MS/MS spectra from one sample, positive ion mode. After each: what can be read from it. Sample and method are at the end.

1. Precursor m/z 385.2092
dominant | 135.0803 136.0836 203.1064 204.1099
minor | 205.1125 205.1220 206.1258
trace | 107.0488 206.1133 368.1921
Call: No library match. Tentative formulas, best first: C22H29N2O4+, score 0.12. Eluted at 6.1 min.

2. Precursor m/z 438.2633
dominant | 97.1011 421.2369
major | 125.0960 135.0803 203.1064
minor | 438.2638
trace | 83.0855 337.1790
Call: Main product ions: 421.2369 C27H33O4+, 203.1064 C13H15O2+, 135.0803 C9H11O+, 125.0960 C8H13O+, 97.1011 C7H13+. Best ion formula, uncertain: C27H36NO4+. Eluted at 6.7 min.

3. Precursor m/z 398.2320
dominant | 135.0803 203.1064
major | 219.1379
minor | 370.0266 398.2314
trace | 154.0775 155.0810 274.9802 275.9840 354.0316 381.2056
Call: Assigned ions: 219.1379 C14H19O2+, 203.1064 C13H15O2+, 135.0803 C9H11O+. Tentatively C=C(C)C(=O)Oc1ccc(C(C)(C)c2ccc(OC(=O)C(C)(C)C)cc2)cc1 or a related isomer (C24H28O4, [M+NH4]+). Class: Benzene and substituted derivatives. Eluted at 6.3 min.
Candidates for C24H28O4 [M+NH4]+, with the chance of each: C=C(C)C(=O)Oc1ccc(C(C)(C)c2ccc(OC(=O)C(C)(C)C)cc2)cc1 (0.41); not listed (0.59)

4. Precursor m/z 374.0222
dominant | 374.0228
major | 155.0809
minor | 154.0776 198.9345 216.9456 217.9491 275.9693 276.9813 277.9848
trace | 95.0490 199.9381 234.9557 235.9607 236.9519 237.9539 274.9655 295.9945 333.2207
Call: Reads as inorganic or metal-containing ion. Eluted at 6.2 min.

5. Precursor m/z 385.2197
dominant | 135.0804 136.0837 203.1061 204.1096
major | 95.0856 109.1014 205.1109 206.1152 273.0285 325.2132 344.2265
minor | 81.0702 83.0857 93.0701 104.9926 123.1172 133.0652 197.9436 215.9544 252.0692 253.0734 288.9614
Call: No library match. Formula: undetermined. By mass alone: 135.0804 C9H11O+, 123.1172 C9H15+, 109.1014 C8H13+, 95.0856 C7H11+, 83.0857 C6H11+, 81.0702 C6H9+. Eluted at 6.1 min.

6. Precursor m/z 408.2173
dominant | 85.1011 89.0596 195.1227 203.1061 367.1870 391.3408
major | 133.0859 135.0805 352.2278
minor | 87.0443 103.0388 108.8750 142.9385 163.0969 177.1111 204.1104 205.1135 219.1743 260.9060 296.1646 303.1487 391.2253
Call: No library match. Formula: undetermined. By mass alone: 135.0805 C9H11O+, 133.0859 C6H13O3+, 103.0388 C4H7O3+, 89.0596 C4H9O2+, 87.0443 C4H7O2+, 85.1011 C6H13+. Possible markers: 133.0859 (polyethylene glycol unit), 89.0596 (polyethylene glycol unit). Eluted at 6.0 min.

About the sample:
Organism or sample type: Homo sapiens
Acquired on: Q Exactive
Preparation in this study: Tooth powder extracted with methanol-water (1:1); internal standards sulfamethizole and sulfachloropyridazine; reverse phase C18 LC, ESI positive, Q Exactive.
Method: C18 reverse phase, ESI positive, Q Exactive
Material: tooth powder
Extract: methanol-water (1:1)
Clinical group: no disease reported
Title: phase2 1000 teeth
